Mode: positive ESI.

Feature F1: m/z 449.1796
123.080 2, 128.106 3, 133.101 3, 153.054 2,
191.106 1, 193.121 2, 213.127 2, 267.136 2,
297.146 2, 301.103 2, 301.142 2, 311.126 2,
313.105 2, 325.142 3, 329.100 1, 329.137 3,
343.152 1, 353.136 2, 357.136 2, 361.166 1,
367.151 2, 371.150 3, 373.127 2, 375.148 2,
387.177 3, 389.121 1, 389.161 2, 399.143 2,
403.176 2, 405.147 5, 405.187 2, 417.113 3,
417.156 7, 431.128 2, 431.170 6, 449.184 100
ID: Fragments with one fitting formula: 153.054 C8H9O3+, 133.101 C10H13+, 128.106 C7H14NO+, 123.080 C8H11O+. It comes off at 334 s.

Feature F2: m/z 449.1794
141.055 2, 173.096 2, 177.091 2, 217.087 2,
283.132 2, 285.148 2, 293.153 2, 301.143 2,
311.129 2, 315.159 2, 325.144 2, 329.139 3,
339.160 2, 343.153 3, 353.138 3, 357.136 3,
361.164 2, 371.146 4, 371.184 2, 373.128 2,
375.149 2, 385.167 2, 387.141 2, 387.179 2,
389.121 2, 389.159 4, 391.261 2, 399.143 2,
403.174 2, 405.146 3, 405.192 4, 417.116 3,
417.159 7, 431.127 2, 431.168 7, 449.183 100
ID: Precursor loses H2O to 431.168. It comes off at 337 s.

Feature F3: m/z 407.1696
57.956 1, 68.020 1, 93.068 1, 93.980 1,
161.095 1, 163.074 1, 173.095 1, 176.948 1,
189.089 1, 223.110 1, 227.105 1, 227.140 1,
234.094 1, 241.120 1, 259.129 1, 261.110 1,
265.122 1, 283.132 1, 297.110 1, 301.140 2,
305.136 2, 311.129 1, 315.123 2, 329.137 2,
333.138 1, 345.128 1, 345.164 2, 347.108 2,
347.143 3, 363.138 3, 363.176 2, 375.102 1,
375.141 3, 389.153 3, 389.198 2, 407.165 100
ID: Precursor loses CH4O to 375.141, C6H10O4 to 261.110, C6H12O6 to 227.105. It comes off at 351 s.

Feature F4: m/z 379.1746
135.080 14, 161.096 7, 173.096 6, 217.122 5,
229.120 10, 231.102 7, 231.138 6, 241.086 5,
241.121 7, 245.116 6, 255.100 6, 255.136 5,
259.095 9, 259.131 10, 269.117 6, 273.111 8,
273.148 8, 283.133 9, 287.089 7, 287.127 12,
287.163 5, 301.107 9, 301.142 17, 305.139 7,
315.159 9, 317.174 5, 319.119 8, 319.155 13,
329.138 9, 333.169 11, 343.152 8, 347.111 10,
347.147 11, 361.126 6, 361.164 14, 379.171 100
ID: Precursor loses H2O to 361.164, CH4O to 347.147, 2 H2O to 343.152. Fragments with one fitting formula: 135.080 C9H11O+. It comes off at 358 s.

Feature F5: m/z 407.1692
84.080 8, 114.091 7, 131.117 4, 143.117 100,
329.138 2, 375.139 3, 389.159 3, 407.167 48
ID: The ion is C21H27O8+. This scan alone may not settle the call. Some main peaks are unassigned, so the spectrum may be mixed. It comes off at 368 s.

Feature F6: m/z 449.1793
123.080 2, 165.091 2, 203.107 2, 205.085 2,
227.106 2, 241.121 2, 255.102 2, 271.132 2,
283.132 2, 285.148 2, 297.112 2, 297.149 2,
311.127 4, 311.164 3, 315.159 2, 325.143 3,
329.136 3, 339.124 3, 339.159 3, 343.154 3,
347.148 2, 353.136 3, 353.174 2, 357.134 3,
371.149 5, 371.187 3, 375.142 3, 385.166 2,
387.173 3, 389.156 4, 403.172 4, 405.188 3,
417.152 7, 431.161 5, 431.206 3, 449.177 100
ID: Tentative composition C23H29O9+. It comes off at 379 s.

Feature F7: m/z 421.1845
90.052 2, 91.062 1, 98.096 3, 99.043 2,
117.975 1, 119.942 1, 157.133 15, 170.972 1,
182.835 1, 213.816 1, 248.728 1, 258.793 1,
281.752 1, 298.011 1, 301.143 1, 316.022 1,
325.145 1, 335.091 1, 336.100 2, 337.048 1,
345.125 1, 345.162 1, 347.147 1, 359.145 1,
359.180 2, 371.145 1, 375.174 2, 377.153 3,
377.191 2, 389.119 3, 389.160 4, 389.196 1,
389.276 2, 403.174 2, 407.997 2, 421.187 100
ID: Fragments with one fitting formula: 157.133 C8H17N2O+, 98.096 C6H12N+. It comes off at 381 s.

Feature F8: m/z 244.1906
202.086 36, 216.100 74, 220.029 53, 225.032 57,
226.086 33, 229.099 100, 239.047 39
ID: Tentative composition C13H26NO3+. This scan alone may not settle the call. It comes off at 385 s.

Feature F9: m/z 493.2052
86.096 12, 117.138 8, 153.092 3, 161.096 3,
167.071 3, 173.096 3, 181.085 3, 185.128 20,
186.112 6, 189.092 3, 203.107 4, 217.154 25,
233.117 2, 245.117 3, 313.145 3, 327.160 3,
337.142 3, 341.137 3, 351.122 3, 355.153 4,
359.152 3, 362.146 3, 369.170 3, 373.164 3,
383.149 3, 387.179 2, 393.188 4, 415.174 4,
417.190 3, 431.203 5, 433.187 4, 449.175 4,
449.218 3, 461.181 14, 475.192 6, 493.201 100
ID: Precursor loses H2O to 475.192. Fragments with one fitting formula: 117.138 C6H17N2+, 86.096 C5H12N+. It comes off at 389 s.

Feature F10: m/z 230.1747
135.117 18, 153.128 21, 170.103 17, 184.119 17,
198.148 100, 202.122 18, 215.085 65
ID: The ion is C12H24NO3+. This scan alone may not settle the call. Estimated probability 0.96. It comes off at 390 s.
Peak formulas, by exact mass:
135.117: C10H15+ (loss of C2H9NO3)
153.128: C10H17O+ (loss of C2H7NO2)
198.148: C11H20NO2+ (loss of CH4O)

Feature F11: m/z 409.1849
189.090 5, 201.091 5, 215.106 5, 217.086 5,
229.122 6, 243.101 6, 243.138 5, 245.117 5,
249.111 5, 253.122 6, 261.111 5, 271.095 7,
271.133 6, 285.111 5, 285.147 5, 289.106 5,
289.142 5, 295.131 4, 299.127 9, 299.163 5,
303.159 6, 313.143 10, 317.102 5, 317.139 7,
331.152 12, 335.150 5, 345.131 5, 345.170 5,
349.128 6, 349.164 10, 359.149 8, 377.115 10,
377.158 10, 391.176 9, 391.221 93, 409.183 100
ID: Tentative composition C21H29O8+. It comes off at 396 s.

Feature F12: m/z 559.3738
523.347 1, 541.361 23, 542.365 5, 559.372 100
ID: Tentative composition C32H51N2O6+. Estimated probability 0.57. It comes off at 408 s.
Peak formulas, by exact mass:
541.361: C32H49N2O5+ (loss of H2O)
559.372: C32H51N2O6+ (precursor)
Possible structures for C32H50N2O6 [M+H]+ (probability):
CC1CC(C)CC(C)C(O)C(C#N)=CC=CCC(C2CCCC2C(=O)N2CCOCC2)OC(=O)CC(O)C(C)C1 (0.12)
CC1(C)CC(C(CC(=O)O)NC(=O)CON=C2C=C3CCC4C(CCC5(C)C4CCC5(C)O)C3(C)CC2)CCO1 (0.04)
something else (0.84)

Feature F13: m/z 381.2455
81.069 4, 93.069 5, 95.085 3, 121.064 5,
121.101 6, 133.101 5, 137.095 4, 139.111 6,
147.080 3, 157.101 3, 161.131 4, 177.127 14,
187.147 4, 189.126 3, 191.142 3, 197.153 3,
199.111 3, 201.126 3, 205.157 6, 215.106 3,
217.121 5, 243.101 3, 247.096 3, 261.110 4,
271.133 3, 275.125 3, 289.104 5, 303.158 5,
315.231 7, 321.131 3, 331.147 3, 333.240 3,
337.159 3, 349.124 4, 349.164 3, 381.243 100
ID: Fragments with one fitting formula: 161.131 C12H17+, 157.101 C12H13+, 139.111 C9H15O+, 137.095 C9H13O+, 133.101 C10H13+, 121.101 C9H13+, 121.064 C8H9O+, 95.085 C7H11+, 93.069 C7H9+, 81.069 C6H9+. Ranked ion formulas (unconfirmed): C22H37O3S+, score 0.26. It comes off at 415 s.

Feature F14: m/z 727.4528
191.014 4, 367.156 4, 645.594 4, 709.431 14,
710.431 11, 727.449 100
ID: Tentative composition C41H63N2O9+. This scan alone may not settle the call. It comes off at 437 s.

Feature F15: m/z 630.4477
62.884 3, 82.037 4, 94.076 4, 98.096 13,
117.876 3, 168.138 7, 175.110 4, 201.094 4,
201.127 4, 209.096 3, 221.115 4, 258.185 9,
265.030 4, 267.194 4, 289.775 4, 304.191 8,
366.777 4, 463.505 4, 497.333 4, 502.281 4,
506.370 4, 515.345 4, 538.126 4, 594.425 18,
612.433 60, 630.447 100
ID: Tentative composition C36H60N3O6+. Estimated probability 0.83. It comes off at 450 s.
Peak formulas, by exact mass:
98.096: C6H12N+
168.138: C10H18NO+
201.127: C14H17O+
209.096: C15H13O+
221.115: C13H17O3+
258.185: C17H24NO+
267.194: C16H27O3+
515.345: C30H47N2O5+ (loss of C6H13NO)
594.425: C36H56N3O4+ (loss of 2 H2O)
612.433: C36H58N3O5+ (loss of H2O)
630.447: C36H60N3O6+ (precursor)
Possible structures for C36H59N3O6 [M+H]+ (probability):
CCC1C=CCCC2(CC3CCC4C(C(=O)OCCCCCCCCCCCCCC(=O)[O-])C5(CCCC(C)O5)NC(=[N+]34)N2)O1 (0.15)
something else (0.85)

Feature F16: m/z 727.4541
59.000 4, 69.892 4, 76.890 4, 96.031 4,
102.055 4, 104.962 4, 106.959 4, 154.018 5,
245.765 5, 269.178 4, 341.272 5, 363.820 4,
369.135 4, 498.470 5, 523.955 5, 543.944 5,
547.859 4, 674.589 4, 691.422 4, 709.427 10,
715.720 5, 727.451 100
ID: Tentative composition C41H63N2O9+. This scan alone may not settle the call. It comes off at 451 s.

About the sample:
Source given for the study: environmental samples
Instrument: LTQ Orbitrap Elite
Material: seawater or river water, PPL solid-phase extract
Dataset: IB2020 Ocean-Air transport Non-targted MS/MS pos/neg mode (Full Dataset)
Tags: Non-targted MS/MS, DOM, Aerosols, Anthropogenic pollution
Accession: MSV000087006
